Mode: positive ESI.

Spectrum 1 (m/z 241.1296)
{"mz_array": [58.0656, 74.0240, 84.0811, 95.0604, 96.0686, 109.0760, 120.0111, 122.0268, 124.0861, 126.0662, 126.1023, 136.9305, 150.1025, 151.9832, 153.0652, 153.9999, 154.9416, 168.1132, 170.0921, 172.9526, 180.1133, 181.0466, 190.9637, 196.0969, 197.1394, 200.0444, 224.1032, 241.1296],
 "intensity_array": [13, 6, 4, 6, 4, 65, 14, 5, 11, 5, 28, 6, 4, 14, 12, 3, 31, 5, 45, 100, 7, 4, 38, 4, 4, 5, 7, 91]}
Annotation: Composition C10H17N4O3+; not identified further. A better scan would help confirm this. Elutes at 0.4 min.

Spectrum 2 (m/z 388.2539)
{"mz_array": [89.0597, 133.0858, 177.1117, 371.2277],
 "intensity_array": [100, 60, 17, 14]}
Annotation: [M+NH4]+ of C16H34O9, probably Octaethylene glycol, OCCOCCOCCOCCOCCOCCOCCOCCO. Class: Organooxygen compounds. Elutes at 2.5 min.
Structure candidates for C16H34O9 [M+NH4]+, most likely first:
- Octaethylene glycol, OCCOCCOCCOCCOCCOCCOCCOCCO: 90%
- none of these: 10%
Peak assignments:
- 89.0597: C4H9O2+ from *CCOCCO
- 133.0858: C6H13O3+ from *CCOCCOCCO
- 177.1117: C8H17O4+ from *CCOCCOCCOCCO
- 371.2277: C16H35O9+ loss of NH3

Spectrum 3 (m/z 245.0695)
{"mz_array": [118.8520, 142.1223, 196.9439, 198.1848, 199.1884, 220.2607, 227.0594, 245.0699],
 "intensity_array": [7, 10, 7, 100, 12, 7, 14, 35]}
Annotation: Losses from the precursor: H2O to 227.0594. Elutes at 3.3 min.

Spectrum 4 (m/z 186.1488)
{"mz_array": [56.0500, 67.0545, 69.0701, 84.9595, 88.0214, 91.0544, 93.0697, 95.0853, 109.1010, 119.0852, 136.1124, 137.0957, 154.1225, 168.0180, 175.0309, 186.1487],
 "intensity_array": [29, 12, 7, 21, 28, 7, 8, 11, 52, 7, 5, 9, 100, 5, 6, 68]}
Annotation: Tentatively methyl 2-[1-(aminomethyl)cyclohexyl]acetate, COC(=O)CC1(CN)CCCCC1 (C10H19NO2, [M+H]+). Elutes at 3.3 min.
Structure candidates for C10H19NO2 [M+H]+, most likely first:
- methyl 2-[1-(aminomethyl)cyclohexyl]acetate, COC(=O)CC1(CN)CCCCC1: 50%
- none of these: 50%
Peak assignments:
- 56.0500: C3H6N+
- 67.0545: C5H7+
- 69.0701: C5H9+
- 91.0544: C7H7+ loss of C3H13NO2
- 93.0697: C7H9+ loss of C3H11NO2
- 95.0853: C7H11+ loss of C3H9NO2
- 109.1010: C8H13+ loss of C2H7NO2
- 119.0852: C9H11+ loss of CH9NO2
- 136.1124: C9H14N+ loss of CH6O2
- 137.0957: C9H13O+ loss of CH7NO
- 154.1225: C9H16NO+ loss of CH4O
- 186.1487: C10H20NO2+ (precursor)

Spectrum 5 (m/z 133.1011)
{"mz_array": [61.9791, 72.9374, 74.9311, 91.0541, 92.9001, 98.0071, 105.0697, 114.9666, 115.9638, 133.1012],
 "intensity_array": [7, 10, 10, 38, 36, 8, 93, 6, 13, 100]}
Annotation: Composition C10H13+; not identified further. A better scan would help confirm this. Elutes at 3.8 min.
Peak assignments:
- 91.0541: C7H7+ loss of C3H6
- 105.0697: C8H9+ loss of C2H4
- 133.1012: C10H13+ (precursor)

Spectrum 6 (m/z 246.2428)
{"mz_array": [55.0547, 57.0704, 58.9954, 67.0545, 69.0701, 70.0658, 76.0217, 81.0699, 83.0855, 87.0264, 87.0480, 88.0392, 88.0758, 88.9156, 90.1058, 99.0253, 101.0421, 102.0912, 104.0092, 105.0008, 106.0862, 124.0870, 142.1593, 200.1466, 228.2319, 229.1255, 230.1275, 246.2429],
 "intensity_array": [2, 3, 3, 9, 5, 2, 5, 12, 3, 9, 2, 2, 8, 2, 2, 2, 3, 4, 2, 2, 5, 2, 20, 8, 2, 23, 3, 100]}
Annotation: Best ion formula, uncertain: C14H32NO2+. This spectrum alone may not be enough to confirm it. Elutes at 4.3 min.
Peak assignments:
- 55.0547: C4H7+
- 57.0704: C4H9+
- 67.0545: C5H7+
- 69.0701: C5H9+
- 81.0699: C6H9+
- 83.0855: C6H11+
- 228.2319: C14H30NO+ loss of H2O
- 246.2429: C14H32NO2+ (precursor)

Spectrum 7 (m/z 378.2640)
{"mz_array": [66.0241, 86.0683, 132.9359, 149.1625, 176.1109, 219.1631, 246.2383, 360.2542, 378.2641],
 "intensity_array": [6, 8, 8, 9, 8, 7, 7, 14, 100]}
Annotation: Best ion formula, uncertain: C22H36NO4+. Elutes at 4.4 min.

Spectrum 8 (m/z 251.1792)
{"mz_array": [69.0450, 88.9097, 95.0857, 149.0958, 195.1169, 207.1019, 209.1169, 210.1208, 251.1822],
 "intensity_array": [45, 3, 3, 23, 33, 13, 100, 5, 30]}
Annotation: Best ion formula, uncertain: C19H23+. May be an in-source fragment. Some main peaks are unassigned, so the spectrum may be mixed. Elutes at 4.4 min.

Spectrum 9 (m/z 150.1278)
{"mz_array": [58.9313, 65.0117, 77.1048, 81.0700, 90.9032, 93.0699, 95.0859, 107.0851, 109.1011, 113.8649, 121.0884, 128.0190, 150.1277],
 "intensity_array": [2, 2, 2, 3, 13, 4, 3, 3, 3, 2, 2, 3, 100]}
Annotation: Composition C10H16N+; not identified further. A better scan would help confirm this. Elutes at 4.8 min.

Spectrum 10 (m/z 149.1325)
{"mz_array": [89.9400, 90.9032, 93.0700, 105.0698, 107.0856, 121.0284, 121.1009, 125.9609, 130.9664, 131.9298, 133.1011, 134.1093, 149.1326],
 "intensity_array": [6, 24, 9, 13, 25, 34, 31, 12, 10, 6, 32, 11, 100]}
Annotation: Composition C11H17+; not identified further. Elutes at 4.8 min.
Peak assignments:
- 93.0700: C7H9+ loss of C4H8
- 105.0698: C8H9+ loss of C3H8
- 107.0856: C8H11+ loss of C3H6
- 121.1009: C9H13+ loss of C2H4
- 133.1011: C10H13+ loss of CH4
- 134.1093: C10H14+•
- 149.1326: C11H17+ (precursor)

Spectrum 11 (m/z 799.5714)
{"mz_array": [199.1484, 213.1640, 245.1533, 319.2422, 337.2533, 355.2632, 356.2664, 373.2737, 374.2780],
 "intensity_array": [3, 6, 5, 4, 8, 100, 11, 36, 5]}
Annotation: Best ion formula, uncertain: C48H79O9+. This ion alone may not settle the call. Elutes at 5.0 min.
Peak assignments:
- 213.1640: C16H21+
- 245.1533: C16H21O2+
- 319.2422: C24H31+
- 337.2533: C24H33O+
- 355.2632: C24H35O2+
- 373.2737: C24H37O3+

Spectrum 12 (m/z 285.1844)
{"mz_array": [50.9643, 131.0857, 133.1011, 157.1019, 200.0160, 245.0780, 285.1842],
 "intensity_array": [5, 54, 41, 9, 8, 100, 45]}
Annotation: Best ion formula, uncertain: C19H25O2+. Elutes at 5.0 min.

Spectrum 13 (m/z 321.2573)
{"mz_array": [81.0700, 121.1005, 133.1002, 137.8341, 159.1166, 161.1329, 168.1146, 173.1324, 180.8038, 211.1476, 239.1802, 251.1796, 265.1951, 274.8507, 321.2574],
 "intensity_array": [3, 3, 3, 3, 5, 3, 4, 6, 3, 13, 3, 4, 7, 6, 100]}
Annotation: Best ion formula, uncertain: C24H33+. Elutes at 5.7 min.
Peak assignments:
- 81.0700: C6H9+
- 121.1005: C9H13+
- 133.1002: C10H13+
- 159.1166: C12H15+
- 161.1329: C12H17+
- 173.1324: C13H17+
- 211.1476: C16H19+
- 239.1802: C18H23+ loss of C6H10
- 251.1796: C19H23+ loss of C5H10
- 265.1951: C20H25+ loss of C4H8
- 321.2574: C24H33+ (precursor)

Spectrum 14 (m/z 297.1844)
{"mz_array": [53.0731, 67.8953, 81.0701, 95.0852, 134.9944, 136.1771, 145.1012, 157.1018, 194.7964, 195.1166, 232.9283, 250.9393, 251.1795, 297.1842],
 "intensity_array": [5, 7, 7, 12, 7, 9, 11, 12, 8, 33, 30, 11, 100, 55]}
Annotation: Best ion formula, uncertain: C20H25O2+. Elutes at 6.4 min.
Structure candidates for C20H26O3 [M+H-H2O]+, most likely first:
- Aquilarabietic acid H, C=C(C)c1ccc2c(c1)C(O)CC1C(C)(C(=O)O)CCCC21C: 6%
- CC1=C(C(=O)O)CCC2(C)c3ccc(C(C)(C)O)cc3CCC12: 4%
- none of these: 90%
Peak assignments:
- 81.0701: C6H9+
- 95.0852: C7H11+
- 145.1012: C11H13+
- 157.1018: C12H13+
- 195.1166: C15H15+
- 251.1795: C19H23+ loss of CH2O2
- 297.1842: C20H25O2+ (precursor)

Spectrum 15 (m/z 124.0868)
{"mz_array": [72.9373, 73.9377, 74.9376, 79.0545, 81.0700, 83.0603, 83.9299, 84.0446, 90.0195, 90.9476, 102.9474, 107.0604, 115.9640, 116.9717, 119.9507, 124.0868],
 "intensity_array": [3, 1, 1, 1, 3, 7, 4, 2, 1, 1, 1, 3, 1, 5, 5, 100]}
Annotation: Composition C6H10N3+; not identified further. Elutes at 7.6 min.

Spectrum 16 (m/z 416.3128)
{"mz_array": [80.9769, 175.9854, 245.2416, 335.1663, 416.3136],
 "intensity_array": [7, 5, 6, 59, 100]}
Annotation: Composition C24H43NNaO3+; not identified further. This ion alone may not settle the call. Elutes at 7.9 min.

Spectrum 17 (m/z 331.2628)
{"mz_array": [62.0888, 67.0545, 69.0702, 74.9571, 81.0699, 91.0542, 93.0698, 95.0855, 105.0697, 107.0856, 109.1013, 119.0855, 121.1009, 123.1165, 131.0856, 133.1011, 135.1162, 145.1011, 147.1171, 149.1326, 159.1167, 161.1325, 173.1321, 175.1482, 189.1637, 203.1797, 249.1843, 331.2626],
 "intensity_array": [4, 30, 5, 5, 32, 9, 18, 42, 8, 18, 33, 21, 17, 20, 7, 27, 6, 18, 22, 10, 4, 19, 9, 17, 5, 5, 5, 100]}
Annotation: Tentatively the lipid FA 22:4;O (C22H36O3, [M+H-H2O]+). Elutes at 8.0 min.
Peak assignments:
- 67.0545: C5H7+
- 69.0702: C5H9+
- 81.0699: C6H9+
- 91.0542: C7H7+
- 93.0698: C7H9+
- 95.0855: C7H11+
- 105.0697: C8H9+
- 107.0856: C8H11+
- 109.1013: C8H13+
- 119.0855: C9H11+
- 121.1009: C9H13+
- 123.1165: C9H15+
- 131.0856: C10H11+
- 133.1011: C10H13+
- 135.1162: C10H15+
- 145.1011: C11H13+
- 147.1171: C11H15+
- 149.1326: C11H17+
- 159.1167: C12H15+
- 161.1325: C12H17+
- 173.1321: C13H17+
- 175.1482: C13H19+
- 189.1637: C14H21+
- 203.1797: C15H23+
- 249.1843: C16H25O2+ loss of C6H10
- 331.2626: C22H35O2+ (precursor)

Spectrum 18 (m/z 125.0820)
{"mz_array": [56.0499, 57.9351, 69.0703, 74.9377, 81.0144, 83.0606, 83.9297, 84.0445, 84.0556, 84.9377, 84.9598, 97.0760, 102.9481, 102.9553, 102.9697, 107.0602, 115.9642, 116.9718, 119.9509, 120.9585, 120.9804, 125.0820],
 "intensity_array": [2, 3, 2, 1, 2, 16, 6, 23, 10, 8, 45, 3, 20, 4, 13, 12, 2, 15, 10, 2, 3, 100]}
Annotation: Low-mass fragments fit 97.0760 C5H9N2+, 84.0556 C3H6N3+, 84.0445 C4H6NO+, 83.0606 C4H7N2+. Elutes at 8.1 min.

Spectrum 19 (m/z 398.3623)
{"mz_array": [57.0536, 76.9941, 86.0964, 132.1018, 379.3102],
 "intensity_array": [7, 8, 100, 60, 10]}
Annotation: Likely 4-methyl-2-(octadecanoylamino)pentanoic acid, CCCCCCCCCCCCCCCCCC(=O)NC(CC(C)C)C(=O)O or a close isomer (C24H47NO3, [M+H]+). Class: Carboxylic acids and derivatives. Elutes at 8.8 min.
Structure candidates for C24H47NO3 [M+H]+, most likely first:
- 4-methyl-2-(octadecanoylamino)pentanoic acid, CCCCCCCCCCCCCCCCCC(=O)NC(CC(C)C)C(=O)O: 47%
- 2-(octadecanoylamino)hexanoic acid, CCCCCCCCCCCCCCCCCC(=O)NC(CCCC)C(=O)O: 9%
- none of these: 44%
Peak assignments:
- 86.0964: C5H12N+
- 132.1018: C6H14NO2+

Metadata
Organism or sample type: Rattus norvegicus
Instrument: Q Exactive
Preparation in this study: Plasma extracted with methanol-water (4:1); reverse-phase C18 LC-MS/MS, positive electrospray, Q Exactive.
Extract: methanol-water (4:1)
Material: blood plasma
Method: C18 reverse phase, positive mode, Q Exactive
Latitude and longitude as deposited: 40.10 N, 102.50 W
Time: day 60
Strain: Sprague-Dawley
Treatment: control diet
Light cycle: circadian disruption
Data set: ONR Primary - Rat - plasma
Keywords: GNPS, ONR, sleep, metabolomics
Repository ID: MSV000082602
